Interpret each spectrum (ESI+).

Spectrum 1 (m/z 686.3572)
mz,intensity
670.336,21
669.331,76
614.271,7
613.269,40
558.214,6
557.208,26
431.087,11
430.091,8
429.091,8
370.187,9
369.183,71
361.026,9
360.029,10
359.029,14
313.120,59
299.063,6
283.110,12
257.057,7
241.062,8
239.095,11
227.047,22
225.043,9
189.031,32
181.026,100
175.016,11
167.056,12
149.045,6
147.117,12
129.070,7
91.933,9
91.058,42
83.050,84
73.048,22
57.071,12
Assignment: Best ion formula, uncertain: C34H58NO9P2+. Retention time: 4.9 min.
Fragment ions: 57.071 C4H9+ | 83.050 C5H7O+ | 129.070 C10H9+ | 147.117 C11H15+ | 149.045 C5H9O5+ | 167.056 C5H11O6+ | 175.016 C6H8O4P+ | 181.026 C5H10O5P+ | 189.031 C7H10O4P+ | 227.047 C10H12O4P+ | 239.095 C15H13NO2+• | 241.062 C11H14O4P+ | 257.057 C11H14O5P+ | 283.110 C14H20O4P+ | 313.120 C15H22O5P+ | 369.183 C19H30O5P+ | 429.091 C18H23O8P2+ | 557.208 C26H39O9P2+ | 613.269 C30H47O9P2+ (C4H11N lost) | 669.331 C34H55O9P2+ (NH3 lost)

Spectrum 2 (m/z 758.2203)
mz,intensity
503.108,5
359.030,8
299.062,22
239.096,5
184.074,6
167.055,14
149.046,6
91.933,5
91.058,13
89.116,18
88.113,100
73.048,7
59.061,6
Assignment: By mass alone: 88.113 C5H14N+, 59.061 C2H7N2+. Retention time: 4.9 min.

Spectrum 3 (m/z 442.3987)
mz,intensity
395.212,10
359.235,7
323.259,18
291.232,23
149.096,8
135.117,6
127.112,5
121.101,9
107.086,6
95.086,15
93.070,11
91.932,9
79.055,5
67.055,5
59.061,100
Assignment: Best ion formula, uncertain: C27H53O4+. The selected precursor is its M+1 isotope peak. Retention time: 4.9 min.

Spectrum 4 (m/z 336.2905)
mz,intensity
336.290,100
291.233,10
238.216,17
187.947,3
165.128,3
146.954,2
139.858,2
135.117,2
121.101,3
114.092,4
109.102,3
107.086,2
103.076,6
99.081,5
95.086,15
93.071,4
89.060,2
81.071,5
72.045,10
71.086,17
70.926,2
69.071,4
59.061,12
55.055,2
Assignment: Mass differences fit C2H7N to 291.233. By mass alone: 135.117 C10H15+, 121.101 C9H13+, 109.102 C8H13+, 107.086 C8H11+, 95.086 C7H11+, 93.071 C7H9+, 89.060 C4H9O2+, 81.071 C6H9+, 72.045 C3H6NO+, 71.086 C5H11+, 69.071 C5H9+, 59.061 C2H7N2+, 55.055 C4H7+. Retention time: 4.9 min.

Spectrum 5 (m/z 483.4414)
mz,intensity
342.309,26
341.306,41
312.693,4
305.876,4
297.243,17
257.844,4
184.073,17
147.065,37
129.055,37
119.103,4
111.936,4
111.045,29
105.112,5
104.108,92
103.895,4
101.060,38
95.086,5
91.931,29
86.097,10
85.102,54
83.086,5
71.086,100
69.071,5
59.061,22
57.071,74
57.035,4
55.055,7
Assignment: By mass alone: 104.108 C5H14NO+, 95.086 C7H11+, 86.097 C5H12N+, 85.102 C6H13+, 83.086 C6H11+, 71.086 C5H11+, 59.061 C2H7N2+, 57.071 C4H9+, 55.055 C4H7+. Retention time: 5.0 min.

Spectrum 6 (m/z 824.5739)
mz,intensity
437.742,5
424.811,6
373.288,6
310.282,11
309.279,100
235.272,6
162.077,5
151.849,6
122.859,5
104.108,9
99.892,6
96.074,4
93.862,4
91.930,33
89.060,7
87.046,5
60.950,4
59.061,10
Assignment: By mass alone: 104.108 C5H14NO+, 89.060 C4H9O2+, 59.061 C2H7N2+. Retention time: 5.0 min.

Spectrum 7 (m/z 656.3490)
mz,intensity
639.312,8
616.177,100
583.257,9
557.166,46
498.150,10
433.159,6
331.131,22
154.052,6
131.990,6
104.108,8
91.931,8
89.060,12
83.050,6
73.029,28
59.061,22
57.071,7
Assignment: By mass alone: 104.108 C5H14NO+, 89.060 C4H9O2+, 73.029 C3H5O2+, 59.061 C2H7N2+, 57.071 C4H9+. Retention time: 5.0 min.

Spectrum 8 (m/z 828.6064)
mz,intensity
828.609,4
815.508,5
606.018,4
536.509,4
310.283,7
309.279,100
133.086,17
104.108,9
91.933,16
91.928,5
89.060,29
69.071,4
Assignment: Tentatively CCCCCCCCC=CCCCCCCCC(=O)OCCOCCOCCOCCOCCOCCOCCOCCOCCOCCOCCOCCO or a related isomer (C42H82O14, [M+NH4]+). Retention time: 5.0 min.
Fragment ions: 69.071 C5H9+ | 89.060 C4H9O2+ | 133.086 C6H13O3+ | 309.279 C20H37O2+ | 828.609 precursor
Candidates for C42H82O14 [M+NH4]+, with the chance of each: CCCCCCCCC=CCCCCCCCC(=O)OCCOCCOCCOCCOCCOCCOCCOCCOCCOCCOCCOCCO (0.65) | other (0.35)

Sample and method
Source: Homo sapiens
Acquired on: Q-Exactive
Preparation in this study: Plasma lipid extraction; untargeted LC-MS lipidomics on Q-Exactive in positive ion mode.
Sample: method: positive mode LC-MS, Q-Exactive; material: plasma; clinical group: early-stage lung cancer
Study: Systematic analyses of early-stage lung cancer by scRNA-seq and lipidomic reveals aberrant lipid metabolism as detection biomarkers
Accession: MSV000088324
